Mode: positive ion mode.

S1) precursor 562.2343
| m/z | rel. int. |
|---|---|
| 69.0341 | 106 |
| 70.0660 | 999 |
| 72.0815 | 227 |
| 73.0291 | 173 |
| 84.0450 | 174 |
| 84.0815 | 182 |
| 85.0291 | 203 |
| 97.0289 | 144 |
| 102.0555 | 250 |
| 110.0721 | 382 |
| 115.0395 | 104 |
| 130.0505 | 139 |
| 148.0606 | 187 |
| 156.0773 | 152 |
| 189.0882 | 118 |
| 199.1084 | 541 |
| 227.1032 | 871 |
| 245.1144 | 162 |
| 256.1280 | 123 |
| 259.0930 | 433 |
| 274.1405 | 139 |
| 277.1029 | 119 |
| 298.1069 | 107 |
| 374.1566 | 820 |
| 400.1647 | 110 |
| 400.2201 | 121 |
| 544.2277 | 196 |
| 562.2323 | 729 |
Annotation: Neutral losses: H2O to 544.2277. Low-mass fragments fit 156.0773 C6H10N3O2+, 130.0505 C5H8NO3+, 115.0395 C5H7O3+, 110.0721 C5H8N3+, 102.0555 C4H8NO2+, 97.0289 C5H5O2+, 85.0291 C4H5O2+, 84.0815 C5H10N+, 84.0450 C4H6NO+, 73.0291 C3H5O2+, 72.0815 C4H10N+, 70.0660 C4H8N+, 69.0341 C4H5O+. Possible markers: 110.0721 (histidine immonium), 84.0815 (lysine or pipecolate immonium), 84.0450 (glutamate or glutamine fragment). RT = 5.1 min

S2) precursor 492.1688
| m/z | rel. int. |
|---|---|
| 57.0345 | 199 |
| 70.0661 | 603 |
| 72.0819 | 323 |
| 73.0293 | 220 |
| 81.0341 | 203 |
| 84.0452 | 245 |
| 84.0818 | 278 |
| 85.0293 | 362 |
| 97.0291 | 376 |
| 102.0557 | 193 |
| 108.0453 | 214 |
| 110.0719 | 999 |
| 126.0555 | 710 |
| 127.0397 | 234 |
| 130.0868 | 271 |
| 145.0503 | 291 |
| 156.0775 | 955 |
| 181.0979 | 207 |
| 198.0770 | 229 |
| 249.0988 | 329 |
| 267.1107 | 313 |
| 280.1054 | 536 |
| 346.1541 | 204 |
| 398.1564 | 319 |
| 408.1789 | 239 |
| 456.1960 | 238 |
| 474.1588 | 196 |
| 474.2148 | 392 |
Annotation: Low-mass fragments fit 156.0775 C6H10N3O2+, 145.0503 C6H9O4+, 130.0868 C6H12NO2+, 127.0397 C6H7O3+, 126.0555 C6H8NO2+, 110.0719 C5H8N3+, 108.0453 C6H6NO+, 102.0557 C4H8NO2+, 97.0291 C5H5O2+, 85.0293 C4H5O2+, 84.0818 C5H10N+, 84.0452 C4H6NO+, 81.0341 C5H5O+, 73.0293 C3H5O2+, 70.0661 C4H8N+. Possible markers: 110.0719 (histidine immonium), 84.0818 (lysine or pipecolate immonium), 84.0452 (glutamate or glutamine fragment). RT = 5.1 min

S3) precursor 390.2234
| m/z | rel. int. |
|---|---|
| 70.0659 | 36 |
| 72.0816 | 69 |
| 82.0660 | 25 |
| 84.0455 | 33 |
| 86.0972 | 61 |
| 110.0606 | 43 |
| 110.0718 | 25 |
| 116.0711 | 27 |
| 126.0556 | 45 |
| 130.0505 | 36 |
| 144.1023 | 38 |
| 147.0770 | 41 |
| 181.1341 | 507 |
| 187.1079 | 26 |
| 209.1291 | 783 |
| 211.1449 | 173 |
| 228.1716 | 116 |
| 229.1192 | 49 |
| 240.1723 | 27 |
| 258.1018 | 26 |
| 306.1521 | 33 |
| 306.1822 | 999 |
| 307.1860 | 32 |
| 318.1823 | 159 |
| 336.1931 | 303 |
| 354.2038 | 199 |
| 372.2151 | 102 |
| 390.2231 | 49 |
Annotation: C17H32N3O7+; most likely C17H31N3O7 as [M+H]+. No structure assigned. RT = 5.1 min.
Annotated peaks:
- 72.0816 C4H10N+
- 86.0972 C5H12N+
- 110.0606 C6H8NO+
- 126.0556 C6H8NO2+
- 147.0770 C5H11N2O3+
- 181.1341 C10H17N2O+
- 209.1291 C11H17N2O2+ (loss of C6H15NO5)
- 211.1449 C11H19N2O2+ (loss of C6H13NO5)
- 228.1716 C11H22N3O2+ (loss of C6H10O5)
- 229.1192 C10H17N2O4+ (loss of C7H15NO3)
- 306.1822 C16H24N3O3+ (loss of CH8O4)
- 318.1823 C17H24N3O3+ (loss of H8O4)
- 336.1931 C17H26N3O4+ (loss of 3 H2O)
- 354.2038 C17H28N3O5+ (loss of 2 H2O)
- 372.2151 C17H30N3O6+ (loss of H2O)
- 390.2231 C17H32N3O7+ precursor

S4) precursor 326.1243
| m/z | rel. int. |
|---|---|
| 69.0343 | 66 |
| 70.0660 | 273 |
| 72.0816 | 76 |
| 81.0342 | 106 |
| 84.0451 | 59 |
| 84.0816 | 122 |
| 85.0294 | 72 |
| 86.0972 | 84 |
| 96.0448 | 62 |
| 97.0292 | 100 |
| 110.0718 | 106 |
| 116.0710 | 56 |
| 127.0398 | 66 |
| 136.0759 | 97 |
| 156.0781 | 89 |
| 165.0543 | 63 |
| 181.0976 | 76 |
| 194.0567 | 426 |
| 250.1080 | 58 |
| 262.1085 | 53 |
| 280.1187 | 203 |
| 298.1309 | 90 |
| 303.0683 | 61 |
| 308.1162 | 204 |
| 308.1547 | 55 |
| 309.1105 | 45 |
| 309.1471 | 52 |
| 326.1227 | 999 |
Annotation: Neutral losses: H2O to 308.1162, CO to 298.1309, CH2O2 + H2O to 262.1085. Tentative formulas, best first: C16H16N5O3+ 0.87. If right, neutral C16H15N5O3, [M+H]+. Under C16H16N5O3+: fragments: 308.1162 C16H14N5O2+, 298.1309 C15H16N5O2+, 194.0567 C8H8N3O3+, 156.0781 C6H10N3O2+, 136.0759 C8H10NO+, 127.0398 C6H7O3+, 116.0710 C5H10NO2+, 110.0718 C5H8N3+, 97.0292 C5H5O2+, 96.0448 C5H6NO+, 85.0294 C4H5O2+, 84.0816 C5H10N+, 84.0451 C4H6NO+, 81.0342 C5H5O+, 72.0816 C4H10N+, 70.0660 C4H8N+, 69.0343 C4H5O+. RT = 5.1 min

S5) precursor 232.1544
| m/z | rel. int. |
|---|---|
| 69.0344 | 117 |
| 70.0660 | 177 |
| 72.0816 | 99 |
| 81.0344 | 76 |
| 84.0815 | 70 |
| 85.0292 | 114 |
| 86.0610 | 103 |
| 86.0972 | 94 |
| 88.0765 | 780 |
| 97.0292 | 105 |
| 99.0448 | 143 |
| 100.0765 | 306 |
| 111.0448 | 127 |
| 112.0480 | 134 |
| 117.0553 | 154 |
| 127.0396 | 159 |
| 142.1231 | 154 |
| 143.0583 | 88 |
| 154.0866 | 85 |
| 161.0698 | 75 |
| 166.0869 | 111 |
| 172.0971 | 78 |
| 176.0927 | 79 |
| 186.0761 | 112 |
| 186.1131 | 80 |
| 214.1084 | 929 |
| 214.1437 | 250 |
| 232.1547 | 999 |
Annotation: Composition C11H22NO4+; not identified further. RT = 5.1 min.
Annotated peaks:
- 69.0344 C4H5O+ (loss of C7H17NO3)
- 70.0660 C4H8N+ (loss of C7H14O4)
- 72.0816 C4H10N+ (loss of C7H12O4)
- 81.0344 C5H5O+ (loss of C6H17NO3)
- 84.0815 C5H10N+ (loss of C6H12O4)
- 85.0292 C4H5O2+ (loss of C7H17NO2)
- 86.0610 C4H8NO+ (loss of C7H14O3)
- 86.0972 C5H12N+ (loss of C6H10O4)
- 88.0765 C4H10NO+ (loss of C7H12O3)
- 97.0292 C5H5O2+ (loss of C6H17NO2)
- 99.0448 C5H7O2+ (loss of C6H15NO2)
- 100.0765 C5H10NO+ (loss of C6H12O3)
- 111.0448 C6H7O2+ (loss of C5H15NO2)
- 117.0553 C5H9O3+ (loss of C6H13NO)
- 127.0396 C6H7O3+ (loss of C5H15NO)
- 142.1231 C8H16NO+ (loss of C3H6O3)
- 154.0866 C8H12NO2+ (loss of C3H10O2)
- 166.0869 C9H12NO2+ (loss of C2H10O2)
- 172.0971 C8H14NO3+ (loss of C3H8O)
- 176.0927 C7H14NO4+ (loss of C4H8)
- 186.1131 C9H16NO3+ (loss of C2H6O)
- 232.1547 C11H22NO4+ precursor

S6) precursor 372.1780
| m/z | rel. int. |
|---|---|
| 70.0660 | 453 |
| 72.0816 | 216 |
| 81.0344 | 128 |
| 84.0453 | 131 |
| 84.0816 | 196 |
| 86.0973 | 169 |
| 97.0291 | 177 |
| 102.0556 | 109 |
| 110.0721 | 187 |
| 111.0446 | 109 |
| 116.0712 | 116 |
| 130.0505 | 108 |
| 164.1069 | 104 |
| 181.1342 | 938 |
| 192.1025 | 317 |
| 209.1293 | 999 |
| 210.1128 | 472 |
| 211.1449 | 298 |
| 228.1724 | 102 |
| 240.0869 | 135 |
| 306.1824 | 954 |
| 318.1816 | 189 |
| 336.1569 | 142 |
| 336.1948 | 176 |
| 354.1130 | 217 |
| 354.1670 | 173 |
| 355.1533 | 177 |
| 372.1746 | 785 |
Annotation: Neutral losses: NH3 to 355.1533. Low-mass fragments fit 130.0505 C5H8NO3+, 116.0712 C5H10NO2+, 111.0446 C6H7O2+, 110.0721 C5H8N3+, 102.0556 C4H8NO2+, 97.0291 C5H5O2+, 86.0973 C5H12N+, 84.0816 C5H10N+, 84.0453 C4H6NO+, 81.0344 C5H5O+, 72.0816 C4H10N+, 70.0660 C4H8N+. Possible markers: 110.0721 (histidine immonium), 86.0973 (leucine or isoleucine immonium), 84.0816 (lysine or pipecolate immonium). Tentative formulas, best first: C17H22N7O3+ 0.17. RT = 5.1 min

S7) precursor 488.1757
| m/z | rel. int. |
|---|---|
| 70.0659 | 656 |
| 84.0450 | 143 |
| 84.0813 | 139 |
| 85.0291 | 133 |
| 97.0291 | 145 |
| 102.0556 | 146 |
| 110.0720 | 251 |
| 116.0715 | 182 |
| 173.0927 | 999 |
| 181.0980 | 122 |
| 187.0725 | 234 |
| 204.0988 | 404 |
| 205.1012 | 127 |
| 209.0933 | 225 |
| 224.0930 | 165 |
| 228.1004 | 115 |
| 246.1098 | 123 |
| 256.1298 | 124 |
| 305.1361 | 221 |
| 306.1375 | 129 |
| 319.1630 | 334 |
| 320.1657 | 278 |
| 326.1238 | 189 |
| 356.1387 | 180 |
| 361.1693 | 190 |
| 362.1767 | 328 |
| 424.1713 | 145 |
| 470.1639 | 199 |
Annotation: Neutral losses: C6H10O5 to 326.1238. Low-mass fragments fit 173.0927 C7H13N2O3+, 116.0715 C5H10NO2+, 110.0720 C5H8N3+, 102.0556 C4H8NO2+, 97.0291 C5H5O2+, 85.0291 C4H5O2+, 84.0813 C5H10N+, 84.0450 C4H6NO+, 70.0659 C4H8N+. Possible markers: 110.0720 (histidine immonium), 70.0659 (proline immonium). RT = 5.1 min

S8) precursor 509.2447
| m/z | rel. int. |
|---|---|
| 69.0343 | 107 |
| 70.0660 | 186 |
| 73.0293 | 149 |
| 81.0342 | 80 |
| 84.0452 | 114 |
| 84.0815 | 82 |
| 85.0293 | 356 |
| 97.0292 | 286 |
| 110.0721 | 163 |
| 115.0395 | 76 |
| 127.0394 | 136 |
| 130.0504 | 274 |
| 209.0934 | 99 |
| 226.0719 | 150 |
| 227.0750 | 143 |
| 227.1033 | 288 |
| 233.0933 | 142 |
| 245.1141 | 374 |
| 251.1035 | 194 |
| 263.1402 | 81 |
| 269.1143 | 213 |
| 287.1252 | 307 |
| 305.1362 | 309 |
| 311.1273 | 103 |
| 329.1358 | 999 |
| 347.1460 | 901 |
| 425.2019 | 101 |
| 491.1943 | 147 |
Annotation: Low-mass fragments fit 130.0504 C5H8NO3+, 127.0394 C6H7O3+, 115.0395 C5H7O3+, 110.0721 C5H8N3+, 97.0292 C5H5O2+, 85.0293 C4H5O2+, 84.0815 C5H10N+, 84.0452 C4H6NO+, 81.0342 C5H5O+, 73.0293 C3H5O2+, 70.0660 C4H8N+, 69.0343 C4H5O+. Possible markers: 110.0721 (histidine immonium), 70.0660 (proline immonium). Tentative formulas, best first: C20H37N4O11+ 0.19. RT = 5.1 min

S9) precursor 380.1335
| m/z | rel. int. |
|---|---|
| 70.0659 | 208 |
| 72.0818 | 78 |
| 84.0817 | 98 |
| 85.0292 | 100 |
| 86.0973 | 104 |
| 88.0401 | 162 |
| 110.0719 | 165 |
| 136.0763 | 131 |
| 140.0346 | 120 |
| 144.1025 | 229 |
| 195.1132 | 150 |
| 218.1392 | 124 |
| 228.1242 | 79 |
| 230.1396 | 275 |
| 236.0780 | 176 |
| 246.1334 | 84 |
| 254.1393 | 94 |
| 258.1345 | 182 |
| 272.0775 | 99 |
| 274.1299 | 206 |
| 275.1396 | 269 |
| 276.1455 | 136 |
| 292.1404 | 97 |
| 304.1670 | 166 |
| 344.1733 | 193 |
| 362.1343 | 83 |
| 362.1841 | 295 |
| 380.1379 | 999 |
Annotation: Low-mass fragments fit 144.1025 C7H14NO2+, 140.0346 C6H6NO3+, 136.0763 C8H10NO+, 110.0719 C5H8N3+, 88.0401 C3H6NO2+, 86.0973 C5H12N+, 85.0292 C4H5O2+, 84.0817 C5H10N+, 72.0818 C4H10N+, 70.0659 C4H8N+. Possible markers: 136.0763 (tyrosine immonium), 110.0719 (histidine immonium), 86.0973 (leucine or isoleucine immonium). RT = 5.1 min

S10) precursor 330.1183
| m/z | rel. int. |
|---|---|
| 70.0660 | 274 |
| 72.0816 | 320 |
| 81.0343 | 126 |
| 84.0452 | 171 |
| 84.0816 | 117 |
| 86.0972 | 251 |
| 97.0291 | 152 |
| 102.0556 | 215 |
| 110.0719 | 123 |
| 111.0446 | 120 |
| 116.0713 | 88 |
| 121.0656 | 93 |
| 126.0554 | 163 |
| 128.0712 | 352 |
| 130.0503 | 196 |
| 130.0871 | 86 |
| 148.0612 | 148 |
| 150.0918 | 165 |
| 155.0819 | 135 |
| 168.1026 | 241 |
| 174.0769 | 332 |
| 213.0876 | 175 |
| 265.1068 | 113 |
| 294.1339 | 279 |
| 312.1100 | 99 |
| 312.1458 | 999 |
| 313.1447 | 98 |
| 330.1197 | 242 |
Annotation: Tentative composition C14H20NO8+. RT = 5.1 min.
Annotated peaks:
- 70.0660 C4H8N+
- 72.0816 C4H10N+
- 81.0343 C5H5O+
- 84.0452 C4H6NO+
- 84.0816 C5H10N+
- 86.0972 C5H12N+
- 97.0291 C5H5O2+
- 102.0556 C4H8NO2+
- 111.0446 C6H7O2+
- 116.0713 C5H10NO2+
- 121.0656 C8H9O+
- 126.0554 C6H8NO2+
- 128.0712 C6H10NO2+
- 130.0503 C5H8NO3+
- 130.0871 C6H12NO2+
- 148.0612 C5H10NO4+ (loss of C9H10O4)
- 150.0918 C9H12NO+ (loss of C5H8O7)
- 168.1026 C9H14NO2+ (loss of C5H6O6)
- 174.0769 C7H12NO4+ (loss of C7H8O4)
- 312.1100 C14H18NO7+ (loss of H2O)
- 330.1197 C14H20NO8+ precursor

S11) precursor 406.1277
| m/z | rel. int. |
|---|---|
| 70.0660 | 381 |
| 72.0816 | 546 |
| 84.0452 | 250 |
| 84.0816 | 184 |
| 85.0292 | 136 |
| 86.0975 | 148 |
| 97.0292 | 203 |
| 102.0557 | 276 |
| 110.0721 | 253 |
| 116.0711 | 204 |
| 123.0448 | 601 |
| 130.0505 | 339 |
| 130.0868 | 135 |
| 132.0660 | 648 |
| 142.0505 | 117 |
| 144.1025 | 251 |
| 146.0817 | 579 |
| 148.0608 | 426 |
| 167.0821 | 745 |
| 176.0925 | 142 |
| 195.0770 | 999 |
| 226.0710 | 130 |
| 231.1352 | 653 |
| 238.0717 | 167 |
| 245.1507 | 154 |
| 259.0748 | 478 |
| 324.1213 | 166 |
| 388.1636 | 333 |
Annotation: C15H24N3O8S+; most likely C15H23N3O8S as [M+H]+. No structure assigned. RT = 5.1 min.
Annotated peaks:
- 70.0660 C4H8N+
- 72.0816 C4H10N+
- 84.0452 C4H6NO+
- 84.0816 C5H10N+
- 85.0292 C4H5O2+
- 86.0975 C5H12N+
- 97.0292 C5H5O2+
- 102.0557 C4H8NO2+
- 110.0721 C5H8N3+
- 116.0711 C5H10NO2+
- 123.0448 C7H7O2+
- 130.0505 C5H8NO3+
- 130.0868 C6H12NO2+
- 132.0660 C5H10NO3+
- 142.0505 C6H8NO3+
- 144.1025 C7H14NO2+
- 146.0817 C6H12NO3+
- 148.0608 C5H10NO4+
- 167.0821 C8H11N2O2+
- 176.0925 C7H14NO4+
- 195.0770 C9H11N2O3+
- 231.1352 C10H19N2O4+ (loss of C5H5NO4S)
- 238.0717 C11H12NO5+ (loss of C4H12N2O3S)
- 245.1507 C11H21N2O4+ (loss of C4H3NO4S)
- 324.1213 C14H18N3O6+ (loss of CH6O2S)

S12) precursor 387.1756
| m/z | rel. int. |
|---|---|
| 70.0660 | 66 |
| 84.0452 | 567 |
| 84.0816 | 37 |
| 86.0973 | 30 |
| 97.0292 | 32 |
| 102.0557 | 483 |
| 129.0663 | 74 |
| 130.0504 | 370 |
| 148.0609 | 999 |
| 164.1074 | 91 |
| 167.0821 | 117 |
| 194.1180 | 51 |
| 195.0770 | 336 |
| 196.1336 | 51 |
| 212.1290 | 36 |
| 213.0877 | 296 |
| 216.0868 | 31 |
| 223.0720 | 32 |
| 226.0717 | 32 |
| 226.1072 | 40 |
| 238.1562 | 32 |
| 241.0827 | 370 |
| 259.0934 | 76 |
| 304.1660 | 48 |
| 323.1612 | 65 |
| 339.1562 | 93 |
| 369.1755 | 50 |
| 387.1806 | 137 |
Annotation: C17H27N2O8+; most likely C17H26N2O8 as [M+H]+. No structure assigned. RT = 5.1 min.
Annotated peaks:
- 70.0660 C4H8N+
- 84.0452 C4H6NO+
- 102.0557 C4H8NO2+
- 129.0663 C5H9N2O2+
- 130.0504 C5H8NO3+
- 148.0609 C5H10NO4+
- 164.1074 C10H14NO+
- 167.0821 C8H11N2O2+
- 194.1180 C11H16NO2+ (loss of C6H11NO6)
- 195.0770 C9H11N2O3+ (loss of C8H16O5)
- 196.1336 C11H18NO2+ (loss of C6H9NO6)
- 213.0877 C9H13N2O4+ (loss of C8H14O4)
- 241.0827 C10H13N2O5+ (loss of C7H14O3)
- 259.0934 C10H15N2O6+ (loss of C7H12O2)
- 323.1612 C16H23N2O5+ (loss of CH2O2 + H2O)
- 339.1562 C16H23N2O6+ (loss of CH4O2)
- 387.1806 C17H27N2O8+ precursor

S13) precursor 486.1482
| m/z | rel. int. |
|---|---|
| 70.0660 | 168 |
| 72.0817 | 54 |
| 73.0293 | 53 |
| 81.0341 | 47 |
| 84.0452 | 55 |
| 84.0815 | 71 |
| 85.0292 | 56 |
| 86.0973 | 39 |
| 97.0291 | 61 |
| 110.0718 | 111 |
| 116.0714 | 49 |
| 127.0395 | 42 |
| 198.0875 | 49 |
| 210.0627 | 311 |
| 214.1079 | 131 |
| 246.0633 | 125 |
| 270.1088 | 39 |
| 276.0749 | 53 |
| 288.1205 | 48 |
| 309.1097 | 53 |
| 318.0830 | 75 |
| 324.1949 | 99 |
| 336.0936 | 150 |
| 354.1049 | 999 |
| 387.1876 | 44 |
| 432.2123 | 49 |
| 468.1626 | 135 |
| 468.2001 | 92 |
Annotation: Low-mass fragments fit 110.0718 C5H8N3+, 97.0291 C5H5O2+, 85.0292 C4H5O2+, 84.0815 C5H10N+, 84.0452 C4H6NO+, 73.0293 C3H5O2+, 72.0817 C4H10N+, 70.0660 C4H8N+. Possible markers: 70.0660 (proline immonium). RT = 5.1 min

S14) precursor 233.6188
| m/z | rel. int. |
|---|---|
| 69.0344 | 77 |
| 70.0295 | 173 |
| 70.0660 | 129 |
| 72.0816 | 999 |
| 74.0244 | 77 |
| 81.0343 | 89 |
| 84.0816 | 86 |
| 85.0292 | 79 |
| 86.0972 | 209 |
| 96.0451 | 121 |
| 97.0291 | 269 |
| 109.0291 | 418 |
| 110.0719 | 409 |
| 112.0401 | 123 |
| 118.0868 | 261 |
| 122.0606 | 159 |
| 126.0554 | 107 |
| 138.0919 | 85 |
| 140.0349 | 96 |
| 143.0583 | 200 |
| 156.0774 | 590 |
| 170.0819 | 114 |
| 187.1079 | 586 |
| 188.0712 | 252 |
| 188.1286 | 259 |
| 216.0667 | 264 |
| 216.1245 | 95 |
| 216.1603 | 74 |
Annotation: Not annotated. RT = 5.1 min

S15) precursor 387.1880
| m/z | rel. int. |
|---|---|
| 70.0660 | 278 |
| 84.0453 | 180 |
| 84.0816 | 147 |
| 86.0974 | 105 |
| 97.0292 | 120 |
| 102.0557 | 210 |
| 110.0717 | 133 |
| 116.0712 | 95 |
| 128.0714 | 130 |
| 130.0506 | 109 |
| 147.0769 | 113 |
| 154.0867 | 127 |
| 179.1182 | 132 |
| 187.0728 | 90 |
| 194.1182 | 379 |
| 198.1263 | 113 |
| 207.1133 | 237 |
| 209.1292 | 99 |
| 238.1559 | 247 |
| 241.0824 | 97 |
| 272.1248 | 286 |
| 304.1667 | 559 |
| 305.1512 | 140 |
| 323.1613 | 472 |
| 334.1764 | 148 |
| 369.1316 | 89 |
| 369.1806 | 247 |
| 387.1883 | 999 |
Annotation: Low-mass fragments fit 154.0867 C8H12NO2+, 147.0769 C5H11N2O3+, 130.0506 C5H8NO3+, 128.0714 C6H10NO2+, 116.0712 C5H10NO2+, 110.0717 C5H8N3+, 102.0557 C4H8NO2+, 97.0292 C5H5O2+, 86.0974 C5H12N+, 84.0816 C5H10N+, 84.0453 C4H6NO+, 70.0660 C4H8N+. Possible markers: 110.0717 (histidine immonium), 86.0974 (leucine or isoleucine immonium), 84.0816 (lysine or pipecolate immonium). Tentative formulas, best first: C16H27N4O7+ 0.08. RT = 5.1 min

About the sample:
Source given for the study: cereal vinegar sediment (food)
MS platform: Q Exactive HF-X
Material: cereal vinegar sediment
Extract: 80% methanol
Method: positive mode, HSS T3, Q Exactive HF-X
Study: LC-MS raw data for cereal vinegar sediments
Tags: cereal vinegar sediment, LC-MS
